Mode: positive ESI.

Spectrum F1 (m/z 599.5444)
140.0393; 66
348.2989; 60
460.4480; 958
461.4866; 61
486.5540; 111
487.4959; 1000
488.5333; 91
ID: Ion C35H67N8+, likely [M+H]+ of C35H66N8; structure open. This scan alone may not settle the call. Confidence 0.82. It comes off at 600 s.
Peak assignments: 460.4480 C29H56N4+•
Chance of each structure for C35H66N8 [M+H]+: CC(C)(C)CC(C)(C)Nc1nc2nc(n1)N(C1CC(C)(C)NC(C)(C)C1)CCCCCCN2C1CC(C)(C)NC(C)(C)C1: 0.20 | Cc1nc(NC2CCCCC2)nc(N(CCCCCCN(C)C2CC(C)(C)NC(C)(C)C2)C2CC(C)(C)NC(C)(C)C2)n1: 0.05 | not listed: 0.75

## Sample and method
Source: Homo sapiens
Acquired on: LTQ Orbitrap Velos
Preparation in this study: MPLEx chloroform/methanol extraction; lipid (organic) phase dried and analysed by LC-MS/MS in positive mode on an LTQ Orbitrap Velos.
Treatment: mock infection
Time: 18 hours
Method: lipidomics, positive mode
Material: Calu-3 2B4 cells
Study: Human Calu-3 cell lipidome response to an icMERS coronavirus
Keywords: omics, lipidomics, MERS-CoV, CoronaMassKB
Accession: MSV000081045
